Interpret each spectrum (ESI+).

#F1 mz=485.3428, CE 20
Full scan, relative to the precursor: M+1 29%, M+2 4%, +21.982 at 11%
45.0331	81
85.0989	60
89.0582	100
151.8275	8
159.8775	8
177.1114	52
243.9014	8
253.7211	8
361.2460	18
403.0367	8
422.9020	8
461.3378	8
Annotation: Best ion formula, uncertain: C27H49O7+. RT 1481 s.
Chance of each structure for C27H48O7 [M+H]+: CCCCCCCCCc1ccccc1OCCOCCOCCOCCOCCOCCO: 0.33; CCCCCCCCCc1ccc(OCCOCCOCCOCCOCCOCCO)cc1: 0.08; something else: 0.59
Peaks: 45.0331 C2H5O+

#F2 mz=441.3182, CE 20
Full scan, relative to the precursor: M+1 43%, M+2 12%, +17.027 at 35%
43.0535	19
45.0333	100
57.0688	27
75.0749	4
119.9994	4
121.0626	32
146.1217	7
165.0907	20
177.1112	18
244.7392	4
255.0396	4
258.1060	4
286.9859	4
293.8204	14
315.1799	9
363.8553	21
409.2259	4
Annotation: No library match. Ranked ion formulas (unconfirmed): C26H41N4O2+ (37% of fragment height). Low-mass fragments fit 45.0333 C2H5O+, 43.0535 C3H7+. RT 1479 s.

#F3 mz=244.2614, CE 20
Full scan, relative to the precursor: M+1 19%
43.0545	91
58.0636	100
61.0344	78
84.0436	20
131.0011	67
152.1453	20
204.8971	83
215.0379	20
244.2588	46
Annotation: Composition C15H34NO+; not identified further. A better scan would help confirm this. Some main peaks are unassigned, so the spectrum may be mixed. RT 1486 s.

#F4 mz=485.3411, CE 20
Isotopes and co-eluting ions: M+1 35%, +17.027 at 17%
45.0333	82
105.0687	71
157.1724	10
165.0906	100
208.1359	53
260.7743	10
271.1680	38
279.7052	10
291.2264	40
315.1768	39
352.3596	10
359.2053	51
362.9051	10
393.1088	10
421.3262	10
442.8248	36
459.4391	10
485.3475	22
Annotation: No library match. Formula: undetermined. Losses from the precursor: CH2O2 + H2O to 421.3262. Low-mass fragments fit 105.0687 C8H9+, 45.0333 C2H5O+. RT 1483 s.

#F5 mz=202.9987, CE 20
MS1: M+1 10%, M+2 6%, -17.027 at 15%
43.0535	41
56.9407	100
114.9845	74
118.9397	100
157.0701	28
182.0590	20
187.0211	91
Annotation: Reads as inorganic or metal-containing ion. A better scan would help confirm this. RT 1485 s.

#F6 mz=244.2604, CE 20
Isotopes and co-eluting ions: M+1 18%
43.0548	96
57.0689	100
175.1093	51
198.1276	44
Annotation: Composition C15H34NO+; not identified further. A better scan would help confirm this. RT 1483 s.
Peaks: 43.0548 C3H7+; 57.0689 C4H9+

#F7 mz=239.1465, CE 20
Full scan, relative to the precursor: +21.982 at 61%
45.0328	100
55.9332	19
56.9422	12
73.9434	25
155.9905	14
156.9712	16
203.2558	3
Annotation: Likely formula C10H22O6 ([M+H]+, ion C10H23O6+). Class: Organooxygen compounds. A better scan would help confirm this. RT 1487 s.
Chance of each structure for C10H22O6 [M+H]+: pentaethylene glycol, OCCOCCOCCOCCOCCO: 0.11; something else: 0.89
Peaks: 45.0328 C2H5O+

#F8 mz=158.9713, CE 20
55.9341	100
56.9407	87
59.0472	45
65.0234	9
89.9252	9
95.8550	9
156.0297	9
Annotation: Reads as inorganic or metal-containing ion. A better scan would help confirm this. RT 1479 s.

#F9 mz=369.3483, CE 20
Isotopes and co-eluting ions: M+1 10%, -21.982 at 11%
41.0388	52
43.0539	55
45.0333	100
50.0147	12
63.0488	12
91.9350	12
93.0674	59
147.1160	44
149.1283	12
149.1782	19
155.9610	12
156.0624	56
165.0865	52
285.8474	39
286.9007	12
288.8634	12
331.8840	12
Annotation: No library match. Formula: undetermined. Low-mass fragments fit 147.1160 C11H15+, 45.0333 C2H5O+, 43.0539 C3H7+, 41.0388 C3H5+. RT 1485 s.

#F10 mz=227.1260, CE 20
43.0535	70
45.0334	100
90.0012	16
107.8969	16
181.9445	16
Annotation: Best ion formula, uncertain: C12H19O4+. A better scan would help confirm this. RT 1479 s.
Peaks: 43.0535 C3H7+; 45.0334 C2H5O+

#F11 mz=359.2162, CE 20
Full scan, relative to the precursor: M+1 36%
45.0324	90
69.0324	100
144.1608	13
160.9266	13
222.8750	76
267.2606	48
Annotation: Best ion formula, uncertain: C20H32NaO4+. RT 1484 s.
Peaks: 45.0324 C2H5O+; 69.0324 C4H5O+

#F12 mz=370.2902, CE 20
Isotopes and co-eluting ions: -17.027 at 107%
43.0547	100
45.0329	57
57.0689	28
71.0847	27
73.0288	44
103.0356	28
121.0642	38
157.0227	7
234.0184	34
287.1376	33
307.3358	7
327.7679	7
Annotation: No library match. Formula: undetermined. Low-mass fragments fit 121.0642 C8H9O+, 71.0847 C5H11+, 45.0329 C2H5O+. RT 1480 s.

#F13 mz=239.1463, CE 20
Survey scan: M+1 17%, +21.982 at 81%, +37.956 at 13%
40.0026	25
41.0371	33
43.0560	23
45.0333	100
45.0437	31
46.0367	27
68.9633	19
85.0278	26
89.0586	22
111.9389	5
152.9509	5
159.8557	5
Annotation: Composition C10H23O6+; not identified further. A better scan would help confirm this. RT 1486 s.

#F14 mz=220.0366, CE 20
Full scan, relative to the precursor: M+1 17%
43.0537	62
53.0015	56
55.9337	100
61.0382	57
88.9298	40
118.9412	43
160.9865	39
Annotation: Reads as iron adduct ion (FeC7H16O4+). A better scan would help confirm this. RT 1484 s.

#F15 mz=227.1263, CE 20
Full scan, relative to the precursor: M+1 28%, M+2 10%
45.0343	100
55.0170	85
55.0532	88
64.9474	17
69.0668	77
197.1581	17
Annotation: Best ion formula, uncertain: C12H19O4+. A better scan would help confirm this. RT 1479 s.

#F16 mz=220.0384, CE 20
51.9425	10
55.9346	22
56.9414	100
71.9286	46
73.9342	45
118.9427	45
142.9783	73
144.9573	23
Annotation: Reads as inorganic or metal-containing ion. RT 1480 s.

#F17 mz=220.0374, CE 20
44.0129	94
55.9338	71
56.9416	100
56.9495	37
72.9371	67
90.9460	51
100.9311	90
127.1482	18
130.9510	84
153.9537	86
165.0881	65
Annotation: Reads as inorganic or metal-containing ion. RT 1482 s.

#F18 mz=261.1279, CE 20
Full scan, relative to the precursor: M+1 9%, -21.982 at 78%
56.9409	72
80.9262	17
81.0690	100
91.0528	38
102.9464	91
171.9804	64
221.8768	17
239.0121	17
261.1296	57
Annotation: Best ion formula, uncertain: C10H22NaO6+. This ion alone may not settle the call. Some main peaks are unassigned, so the spectrum may be mixed. RT 1480 s.

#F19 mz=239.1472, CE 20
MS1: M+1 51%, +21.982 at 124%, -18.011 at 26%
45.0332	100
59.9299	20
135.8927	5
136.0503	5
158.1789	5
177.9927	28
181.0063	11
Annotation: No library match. Formula: undetermined. Low-mass fragments fit 45.0332 C2H5O+. RT 1483 s.

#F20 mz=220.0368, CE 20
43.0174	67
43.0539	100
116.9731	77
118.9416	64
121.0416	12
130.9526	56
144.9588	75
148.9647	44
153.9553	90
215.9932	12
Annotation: Reads as inorganic or metal-containing ion. RT 1486 s.

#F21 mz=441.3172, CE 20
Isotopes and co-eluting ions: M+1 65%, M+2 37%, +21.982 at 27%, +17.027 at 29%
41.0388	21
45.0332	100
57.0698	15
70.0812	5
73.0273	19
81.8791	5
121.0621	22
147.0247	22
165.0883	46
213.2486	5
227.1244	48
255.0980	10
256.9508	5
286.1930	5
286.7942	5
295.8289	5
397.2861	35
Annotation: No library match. Formula: undetermined. Low-mass fragments fit 57.0698 C4H9+, 45.0332 C2H5O+, 41.0388 C3H5+. RT 1483 s.

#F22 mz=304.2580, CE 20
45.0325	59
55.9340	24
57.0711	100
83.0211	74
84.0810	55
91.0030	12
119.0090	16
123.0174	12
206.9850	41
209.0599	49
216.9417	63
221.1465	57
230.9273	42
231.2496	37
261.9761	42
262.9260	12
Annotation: Best ion formula, uncertain: C18H35NNaO+. This ion alone may not settle the call. Some main peaks are unassigned, so the spectrum may be mixed. The spectrum may be mixed. RT 1484 s.

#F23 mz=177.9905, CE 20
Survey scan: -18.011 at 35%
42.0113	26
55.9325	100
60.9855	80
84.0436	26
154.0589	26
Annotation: Reads as inorganic or metal-containing ion. A better scan would help confirm this. RT 1484 s.

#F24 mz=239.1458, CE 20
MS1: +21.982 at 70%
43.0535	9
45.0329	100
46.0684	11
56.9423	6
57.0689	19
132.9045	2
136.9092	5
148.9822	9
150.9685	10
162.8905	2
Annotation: Likely formula C10H22O6 ([M+H]+, ion C10H23O6+). A better scan would help confirm this. RT 1485 s.
Chance of each structure for C10H22O6 [M+H]+: pentaethylene glycol, OCCOCCOCCOCCOCCO: 0.10; something else: 0.90
Peaks: 43.0535 C3H7+; 45.0329 C2H5O+; 57.0689 C4H9+

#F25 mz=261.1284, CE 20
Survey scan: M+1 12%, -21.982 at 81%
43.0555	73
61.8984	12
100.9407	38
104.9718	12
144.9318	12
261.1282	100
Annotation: Composition C10H22NaO6+; not identified further. This ion alone may not settle the call. RT 1483 s.

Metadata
Species: Homo sapiens
MS platform: Bruker TIMS tof MS
Sample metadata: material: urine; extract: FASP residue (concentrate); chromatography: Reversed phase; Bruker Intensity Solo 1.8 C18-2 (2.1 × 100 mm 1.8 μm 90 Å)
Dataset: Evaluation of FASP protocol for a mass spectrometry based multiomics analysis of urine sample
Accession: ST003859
